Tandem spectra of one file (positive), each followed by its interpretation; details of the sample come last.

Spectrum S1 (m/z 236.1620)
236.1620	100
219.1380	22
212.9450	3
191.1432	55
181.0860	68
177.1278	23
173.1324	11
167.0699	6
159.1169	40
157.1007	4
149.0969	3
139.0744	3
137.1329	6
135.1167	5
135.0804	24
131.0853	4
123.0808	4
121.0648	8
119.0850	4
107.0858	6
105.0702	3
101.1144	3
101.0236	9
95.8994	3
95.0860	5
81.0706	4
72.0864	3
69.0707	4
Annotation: Fragments with one fitting formula: 137.1329 C10H17+, 95.0860 C7H11+. Elutes at 263 s.

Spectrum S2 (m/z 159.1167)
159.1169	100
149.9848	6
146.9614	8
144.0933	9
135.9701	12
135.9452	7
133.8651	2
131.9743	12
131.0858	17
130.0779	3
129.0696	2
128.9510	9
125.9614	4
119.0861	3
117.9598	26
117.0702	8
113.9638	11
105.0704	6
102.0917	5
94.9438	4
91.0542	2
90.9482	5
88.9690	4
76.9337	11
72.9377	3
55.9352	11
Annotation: Ion formula C12H15+; adduct and structure open. A better scan would help confirm this. Elutes at 297 s.

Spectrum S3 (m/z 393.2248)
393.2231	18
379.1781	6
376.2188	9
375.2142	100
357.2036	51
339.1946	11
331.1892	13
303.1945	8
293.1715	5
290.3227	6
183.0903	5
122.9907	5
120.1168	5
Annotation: [M+Na]+ of C20H34O6; best candidate, uncertain: TXB2, CCCCCC(O)C=CC1OC(O)CC(O)C1CC=CCCCC(=O)O. Class: Fatty Acyls. Estimated probability 0.53. Elutes at 256 s.
Annotated peaks: 303.1945: C17H28NaO3+ (C3H6O3 lost) | 331.1892: C18H28NaO4+ (C2H6O2 lost) | 375.2142: C20H32NaO5+ (H2O lost) | 393.2231: precursor
Candidates for C20H34O6 [M+Na]+, with the chance of each: TXB2, CCCCCC(O)C=CC1OC(O)CC(O)C1CC=CCCCC(=O)O 53% | 6-keto-PGF1a, CCCCCC(O)C=CC1C(O)CC(O)C1CC(=O)CCCCC(=O)O 8% | none of these 39%

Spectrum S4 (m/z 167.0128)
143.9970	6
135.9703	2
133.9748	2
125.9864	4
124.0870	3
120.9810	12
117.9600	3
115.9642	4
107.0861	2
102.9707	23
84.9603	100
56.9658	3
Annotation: Likely inorganic or metal-containing ion. Estimated probability 0.80. Elutes at 267 s.

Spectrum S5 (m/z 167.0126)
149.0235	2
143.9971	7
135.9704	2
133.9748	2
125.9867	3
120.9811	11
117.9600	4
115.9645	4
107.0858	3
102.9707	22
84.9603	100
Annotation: Likely inorganic or metal-containing ion. Estimated probability 0.80. Elutes at 298 s.

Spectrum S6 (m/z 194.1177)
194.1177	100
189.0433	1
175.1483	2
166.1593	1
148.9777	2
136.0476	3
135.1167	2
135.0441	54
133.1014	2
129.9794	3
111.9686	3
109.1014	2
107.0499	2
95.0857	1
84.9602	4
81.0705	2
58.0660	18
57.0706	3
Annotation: [M]+ of C11H16NO2; best candidate, uncertain: (4-carboxyphenyl)methyl-trimethylazanium, C[N+](C)(C)Cc1ccc(C(=O)O)cc1. Estimated probability 0.56. Elutes at 285 s.
Annotated peaks: 57.0706: C4H9+ | 58.0660: C3H8N+ | 81.0705: C6H9+ | 135.0441: C8H7O2+ (C3H9N lost) | 135.1167: C10H15+ (CHNO2 lost) | 194.1177: precursor
Candidates for C11H16NO2 [M]+, with the chance of each: (4-carboxyphenyl)methyl-trimethylazanium, C[N+](C)(C)Cc1ccc(C(=O)O)cc1 56% | (3-carboxyphenyl)methyl-trimethylazanium, C[N+](C)(C)Cc1cccc(C(=O)O)c1 6% | none of these 38%

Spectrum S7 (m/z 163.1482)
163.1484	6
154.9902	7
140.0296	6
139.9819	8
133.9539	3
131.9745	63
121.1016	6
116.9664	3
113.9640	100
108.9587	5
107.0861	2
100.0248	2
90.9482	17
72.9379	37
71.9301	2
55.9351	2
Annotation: Ion formula C12H19+; adduct and structure open. A better scan would help confirm this. Some main peaks are unassigned, so the spectrum may be mixed. Elutes at 293 s.

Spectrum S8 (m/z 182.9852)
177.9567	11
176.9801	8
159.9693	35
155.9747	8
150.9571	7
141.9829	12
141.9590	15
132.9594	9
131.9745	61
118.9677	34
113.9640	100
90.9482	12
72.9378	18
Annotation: Likely inorganic or metal-containing ion. Estimated probability 0.80. Elutes at 286 s.

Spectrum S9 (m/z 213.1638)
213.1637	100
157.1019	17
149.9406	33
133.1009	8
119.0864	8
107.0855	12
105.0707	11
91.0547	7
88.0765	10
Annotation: Best ion formula, uncertain: C16H21+. Estimated probability 0.64. Elutes at 297 s.
Annotated peaks: 91.0547: C7H7+ | 105.0707: C8H9+ | 107.0855: C8H11+ | 119.0864: C9H11+ (C7H10 lost) | 133.1009: C10H13+ (C6H8 lost) | 157.1019: C12H13+ (C4H8 lost) | 213.1637: precursor

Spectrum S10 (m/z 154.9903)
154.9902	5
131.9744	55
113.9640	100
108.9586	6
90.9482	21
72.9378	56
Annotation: Likely inorganic or metal-containing ion. Estimated probability 0.80. Elutes at 284 s.

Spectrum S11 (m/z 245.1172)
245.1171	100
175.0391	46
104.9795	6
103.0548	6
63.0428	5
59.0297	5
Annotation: C15H17O3+; most likely C15H16O3 as [M+H]+. No structure assigned. Estimated probability 0.77. Elutes at 267 s.
Annotated peaks: 103.0548: C8H7+ | 175.0391: C10H7O3+ (C5H10 lost) | 245.1171: precursor
Candidates for C15H16O3 [M+H]+, with the chance of each: 4-pentoxynaphthalene-1,2-dione, CCCCCOC1=CC(=O)C(=O)c2ccccc21 22% | 2-pentoxynaphthalene-1,4-dione, CCCCCOC1=CC(=O)c2ccccc2C1=O 12% | 2-pentan-2-yloxynaphthalene-1,4-dione, CCCC(C)OC1=CC(=O)c2ccccc2C1=O 5% | none of these 61%

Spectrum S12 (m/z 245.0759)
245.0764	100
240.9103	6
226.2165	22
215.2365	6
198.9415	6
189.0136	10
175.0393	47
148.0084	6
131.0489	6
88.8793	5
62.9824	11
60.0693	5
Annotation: Neutral losses: C4H8 to 189.0136. Fragments with one fitting formula: 131.0489 C9H7O+. Elutes at 265 s.

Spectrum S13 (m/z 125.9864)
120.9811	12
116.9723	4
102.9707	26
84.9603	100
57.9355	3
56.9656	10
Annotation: Likely inorganic or metal-containing ion. Estimated probability 0.80. Elutes at 277 s.

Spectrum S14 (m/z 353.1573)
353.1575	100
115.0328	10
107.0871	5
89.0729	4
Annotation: Best ion formula, uncertain: C16H26NaO7+. Another ion of the same compound would help confirm this. Elutes at 294 s.

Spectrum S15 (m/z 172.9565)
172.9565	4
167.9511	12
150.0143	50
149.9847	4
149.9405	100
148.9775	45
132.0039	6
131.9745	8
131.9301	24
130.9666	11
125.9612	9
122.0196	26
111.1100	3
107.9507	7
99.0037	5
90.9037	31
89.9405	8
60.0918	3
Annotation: Likely inorganic or metal-containing ion. Estimated probability 0.80. Elutes at 284 s.

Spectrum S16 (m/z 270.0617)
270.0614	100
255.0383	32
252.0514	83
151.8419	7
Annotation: Best ion formula, uncertain: C12H16NO2S2+. A better scan would help confirm this. Estimated probability 0.72. Elutes at 293 s.
Annotated peaks: 252.0514: C12H14NOS2+ (H2O lost) | 255.0383: C11H13NO2S2+• | 270.0614: precursor

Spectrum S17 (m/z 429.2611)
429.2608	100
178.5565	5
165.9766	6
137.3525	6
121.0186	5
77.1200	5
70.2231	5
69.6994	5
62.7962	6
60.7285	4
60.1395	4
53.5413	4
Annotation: Best ion formula, uncertain: C24H38NaO5+. A better scan would help confirm this. Elutes at 278 s.

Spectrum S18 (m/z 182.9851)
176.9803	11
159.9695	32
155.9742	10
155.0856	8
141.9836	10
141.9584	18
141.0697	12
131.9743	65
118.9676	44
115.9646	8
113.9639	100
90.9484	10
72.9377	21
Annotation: Likely inorganic or metal-containing ion. Estimated probability 0.80. Elutes at 256 s.

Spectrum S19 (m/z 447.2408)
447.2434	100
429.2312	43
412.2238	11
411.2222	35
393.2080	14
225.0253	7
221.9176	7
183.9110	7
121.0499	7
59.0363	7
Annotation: Neutral losses: H2O to 429.2312. Fragments with one fitting formula: 121.0499 C4H9O4+. Elutes at 298 s.

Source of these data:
Organism or sample type: Rattus norvegicus
MS platform: Q Exactive
Treatment: control diet
Time: time point 4
Strain: Sprague Dawley
Method: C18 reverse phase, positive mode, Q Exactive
Material: blood plasma
Latitude and longitude as deposited: 42.06 N, 87.67 W
Sleep: sleep deprivation
Extract: methanol-water methanol-water (4:1)
Study: ONR Primary - Stool and Plasma
